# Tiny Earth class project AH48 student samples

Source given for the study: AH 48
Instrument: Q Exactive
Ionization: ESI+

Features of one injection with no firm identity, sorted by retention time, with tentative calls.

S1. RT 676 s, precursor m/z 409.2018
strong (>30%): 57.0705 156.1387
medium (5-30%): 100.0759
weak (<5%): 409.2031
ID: Tentatively S-(dibutylcarbamoyldisulfanyl) N,N-dibutylcarbamothioate, CCCCN(CCCC)C(=O)SSSC(=O)N(CCCC)CCCC (C18H36N2O2S3, [M+H]+).
Peak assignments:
409.2031: precursor
156.1387: C9H18NO+
100.0759: C5H10NO+
57.0705: C4H9+
Ranked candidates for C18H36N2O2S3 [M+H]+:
0.66 S-(dibutylcarbamoyldisulfanyl) N,N-dibutylcarbamothioate, CCCCN(CCCC)C(=O)SSSC(=O)N(CCCC)CCCC
0.34 something else

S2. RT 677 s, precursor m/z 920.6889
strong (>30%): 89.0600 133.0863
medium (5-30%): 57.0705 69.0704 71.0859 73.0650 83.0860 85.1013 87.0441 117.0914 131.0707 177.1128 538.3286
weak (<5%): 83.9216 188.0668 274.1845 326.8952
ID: Likely CCCCCCCCCCCCCCCCOCCOCCOCCOCCOCCOCCOCCOCCOCCOCCOCCOCCOCCOCCOCCO or a close isomer (C46H94O16, [M+NH4]+).
Peak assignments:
177.1128: C8H17O4+
133.0863: C6H13O3+
131.0707: C6H11O3+
117.0914: C6H13O2+
89.0600: C4H9O2+
87.0441: C4H7O2+
85.1013: C6H13+
83.0860: C6H11+
73.0650: C4H9O+
71.0859: C5H11+
69.0704: C5H9+
57.0705: C4H9+
Ranked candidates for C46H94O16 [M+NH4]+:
0.72 CCCCCCCCCCCCCCCCOCCOCCOCCOCCOCCOCCOCCOCCOCCOCCOCCOCCOCCOCCOCCO
0.28 something else

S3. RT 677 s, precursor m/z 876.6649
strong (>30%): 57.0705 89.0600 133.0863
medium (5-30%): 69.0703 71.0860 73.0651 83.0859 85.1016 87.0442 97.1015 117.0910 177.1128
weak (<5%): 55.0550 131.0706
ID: [M+NH4]+ of C44H90O15; a weak lead is CCCCCCCCCCCCCCCCOCCOCCOCCOCCOCCOCCOCCOCCOCCOCCOCCOCCOCCOCCO or something close to it.
Peak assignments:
177.1128: C8H17O4+
133.0863: C6H13O3+
131.0706: C6H11O3+
117.0910: C6H13O2+
97.1015: C7H13+
89.0600: C4H9O2+
87.0442: C4H7O2+
85.1016: C6H13+
83.0859: C6H11+
73.0651: C4H9O+
71.0860: C5H11+
69.0703: C5H9+
57.0705: C4H9+
Ranked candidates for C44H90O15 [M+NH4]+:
0.60 CCCCCCCCCCCCCCCCOCCOCCOCCOCCOCCOCCOCCOCCOCCOCCOCCOCCOCCOCCO
0.40 something else

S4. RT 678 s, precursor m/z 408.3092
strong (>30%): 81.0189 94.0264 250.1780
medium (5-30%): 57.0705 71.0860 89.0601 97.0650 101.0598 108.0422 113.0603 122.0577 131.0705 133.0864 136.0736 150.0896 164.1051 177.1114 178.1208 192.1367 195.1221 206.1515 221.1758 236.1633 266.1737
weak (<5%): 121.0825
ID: Best ion formula, uncertain: C22H43NNaO4+.
Peak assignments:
266.1737: C13H25NNaO3+
250.1780: C13H25NNaO2+
236.1633: C12H23NNaO2+
221.1758: C11H25O4+
206.1515: C11H21NNaO+
192.1367: C10H19NNaO+
178.1208: C9H17NNaO+
164.1051: C8H15NNaO+
150.0896: C7H13NNaO+
136.0736: C6H11NNaO+
131.0705: C6H11O3+
122.0577: C5H9NNaO+
113.0603: C6H9O2+
108.0422: C4H7NNaO+
101.0598: C5H9O2+
97.0650: C6H9O+
94.0264: C3H5NNaO+
81.0189: CH5O4+
71.0860: C5H11+
57.0705: C4H9+

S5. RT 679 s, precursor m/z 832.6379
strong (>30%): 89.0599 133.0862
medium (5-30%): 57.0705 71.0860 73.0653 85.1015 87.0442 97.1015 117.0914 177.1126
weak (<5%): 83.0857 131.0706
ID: [M+NH4]+ of C42H86O14; a weak lead is CCCCCCCCCCCCCCCCOCCOCCOCCOCCOCCOCCOCCOCCOCCOCCOCCOCCOCCO or something close to it. Likely class: Organooxygen compounds.
Peak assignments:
177.1126: C8H17O4+
133.0862: C6H13O3+
117.0914: C6H13O2+
97.1015: C7H13+
89.0599: C4H9O2+
87.0442: C4H7O2+
85.1015: C6H13+
83.0857: C6H11+
73.0653: C4H9O+
71.0860: C5H11+
57.0705: C4H9+
Ranked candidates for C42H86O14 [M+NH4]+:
0.56 CCCCCCCCCCCCCCCCOCCOCCOCCOCCOCCOCCOCCOCCOCCOCCOCCOCCOCCO
0.44 something else

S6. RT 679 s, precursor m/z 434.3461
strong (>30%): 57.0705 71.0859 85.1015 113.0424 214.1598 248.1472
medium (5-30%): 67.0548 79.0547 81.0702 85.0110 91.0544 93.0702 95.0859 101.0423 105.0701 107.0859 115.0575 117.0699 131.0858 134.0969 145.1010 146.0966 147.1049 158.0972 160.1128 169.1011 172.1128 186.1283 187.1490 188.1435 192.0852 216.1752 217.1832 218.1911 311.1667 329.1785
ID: Ranked ion formulas (unconfirmed): C27H48NOS+ 0.90. The first would be C27H47NOS as [M+H]+. Assuming C27H48NOS+: fragment formulas: 248.1472 C15H22NS+, 218.1911 C15H24N+, 216.1752 C15H22N+, 214.1598 C15H20N+, 192.0852 C11H14NS+, 188.1435 C13H18N+, 187.1490 C14H19+, 186.1283 C13H16N+, 172.1128 C12H14N+, 169.1011 C13H13+, 160.1128 C11H14N+, 158.0972 C11H12N+, 146.0966 C10H12N+, 145.1010 C11H13+, 134.0969 C9H12N+, 131.0858 C10H11+, 117.0699 C9H9+, 115.0575 C6H11S+, 113.0424 C6H9S+, 107.0859 C8H11+, 105.0701 C8H9+, 101.0423 C5H9S+, 95.0859 C7H11+, 93.0702 C7H9+, 91.0544 C7H7+, 85.1015 C6H13+, 85.0110 C4H5S+, 81.0702 C6H9+, 79.0547 C6H7+, 71.0859 C5H11+, 67.0548 C5H7+, 57.0705 C4H9+.

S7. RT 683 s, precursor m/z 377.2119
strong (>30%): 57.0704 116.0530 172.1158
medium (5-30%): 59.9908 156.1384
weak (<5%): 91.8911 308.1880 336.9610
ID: Best ion formula, uncertain: C18H37N2S3+.
Peak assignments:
172.1158: C9H18NS+
116.0530: C5H10NS+
59.9908: CH2NS+
57.0704: C4H9+
Ranked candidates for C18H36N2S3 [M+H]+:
0.30 dibutylcarbamothioyl N,N-dibutylcarbamodithioate, CCCCN(CCCC)C(=S)SC(=S)N(CCCC)CCCC
0.13 CC(C)CN(CC(C)C)C(=S)SC(=S)N(CC(C)C)CC(C)C
0.57 something else

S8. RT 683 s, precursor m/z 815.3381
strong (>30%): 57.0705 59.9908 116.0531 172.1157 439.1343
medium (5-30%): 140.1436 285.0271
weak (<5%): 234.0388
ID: No confident match or formula.

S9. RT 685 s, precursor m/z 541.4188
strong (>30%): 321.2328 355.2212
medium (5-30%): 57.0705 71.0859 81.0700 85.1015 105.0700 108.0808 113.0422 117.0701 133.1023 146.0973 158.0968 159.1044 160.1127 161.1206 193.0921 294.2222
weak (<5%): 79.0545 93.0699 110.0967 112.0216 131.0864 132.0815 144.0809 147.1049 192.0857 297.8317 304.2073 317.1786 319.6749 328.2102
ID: No confident match or formula.

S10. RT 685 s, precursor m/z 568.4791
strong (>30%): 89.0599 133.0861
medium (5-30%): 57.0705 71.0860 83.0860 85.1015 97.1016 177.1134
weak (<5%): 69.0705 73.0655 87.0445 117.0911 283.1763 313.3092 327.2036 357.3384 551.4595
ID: [M+NH4]+ of C30H62O8; a weak lead is CCCCCCCCCCCCCCCCOCCOCCOCCOCCOCCOCCOCCO or something close to it. Likely class: Organooxygen compounds.
Peak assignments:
97.1016: C7H13+
85.1015: C6H13+
83.0860: C6H11+
73.0655: C4H9O+
71.0860: C5H11+
69.0705: C5H9+
57.0705: C4H9+
Ranked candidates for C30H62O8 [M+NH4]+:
0.66 CCCCCCCCCCCCCCCCOCCOCCOCCOCCOCCOCCOCCO
0.34 something else

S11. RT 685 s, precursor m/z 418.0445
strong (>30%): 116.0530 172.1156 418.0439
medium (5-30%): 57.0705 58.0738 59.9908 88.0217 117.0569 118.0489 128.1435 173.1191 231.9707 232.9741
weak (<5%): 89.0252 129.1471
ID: Unassigned.

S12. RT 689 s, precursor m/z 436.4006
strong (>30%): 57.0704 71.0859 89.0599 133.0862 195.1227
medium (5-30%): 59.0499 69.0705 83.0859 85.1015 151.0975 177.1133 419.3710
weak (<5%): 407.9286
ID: Likely 2-[2-[2-(2-hexadecoxyethoxy)ethoxy]ethoxy]ethanol, CCCCCCCCCCCCCCCCOCCOCCOCCOCCO or a close isomer (C24H50O5, [M+NH4]+). Likely class: Organooxygen compounds.
Peak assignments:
195.1227: C8H19O5+
151.0975: C6H15O4+
85.1015: C6H13+
83.0859: C6H11+
71.0859: C5H11+
69.0705: C5H9+
59.0499: C3H7O+
57.0704: C4H9+
Ranked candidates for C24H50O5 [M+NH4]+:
0.70 2-[2-[2-(2-hexadecoxyethoxy)ethoxy]ethoxy]ethanol, CCCCCCCCCCCCCCCCOCCOCCOCCOCCO
0.30 something else

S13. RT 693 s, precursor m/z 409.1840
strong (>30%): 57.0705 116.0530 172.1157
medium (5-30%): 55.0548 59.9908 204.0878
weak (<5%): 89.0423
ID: No confident match or formula.

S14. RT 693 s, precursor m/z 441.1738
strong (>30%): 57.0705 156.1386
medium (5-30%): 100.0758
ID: Ranked ion formulas (unconfirmed): C28H26ClN2O+ 0.26.

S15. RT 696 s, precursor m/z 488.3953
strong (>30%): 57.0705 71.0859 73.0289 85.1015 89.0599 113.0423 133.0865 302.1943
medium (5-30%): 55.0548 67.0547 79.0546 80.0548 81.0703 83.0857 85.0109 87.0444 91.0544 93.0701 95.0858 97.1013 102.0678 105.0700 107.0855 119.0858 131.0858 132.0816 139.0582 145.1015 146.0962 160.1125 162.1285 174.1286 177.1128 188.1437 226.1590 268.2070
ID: Best ion formula, uncertain: C27H54NO6+.
Peak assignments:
268.2070: C19H26N+
226.1590: C16H20N+
188.1437: C13H18N+
174.1286: C12H16N+
162.1285: C11H16N+
160.1125: C11H14N+
146.0962: C10H12N+
145.1015: C11H13+
132.0816: C9H10N+
131.0858: C10H11+
119.0858: C9H11+
107.0855: C8H11+
105.0700: C8H9+
97.1013: C7H13+
95.0858: C7H11+
93.0701: C7H9+
91.0544: C7H7+
87.0444: C4H7O2+
85.1015: C6H13+
83.0857: C6H11+
81.0703: C6H9+
79.0546: C6H7+
73.0289: C3H5O2+
71.0859: C5H11+
67.0547: C5H7+
57.0705: C4H9+
55.0548: C4H7+

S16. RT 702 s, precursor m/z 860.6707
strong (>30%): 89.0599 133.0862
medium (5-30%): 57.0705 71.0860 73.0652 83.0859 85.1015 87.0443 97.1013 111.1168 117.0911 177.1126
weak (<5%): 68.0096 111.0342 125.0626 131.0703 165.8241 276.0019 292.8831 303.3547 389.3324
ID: Ion C44H94NO14+, likely [M+NH4]+ of C44H90O14; structure open.
Peak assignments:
177.1126: C8H17O4+
133.0862: C6H13O3+
117.0911: C6H13O2+
111.1168: C8H15+
97.1013: C7H13+
89.0599: C4H9O2+
87.0443: C4H7O2+
85.1015: C6H13+
83.0859: C6H11+
73.0652: C4H9O+
71.0860: C5H11+
57.0705: C4H9+
Ranked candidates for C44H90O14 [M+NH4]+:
0.51 CCCCCCCCCCCCCCCCCCOCCOCCOCCOCCOCCOCCOCCOCCOCCOCCOCCOCCOCCO
0.49 something else
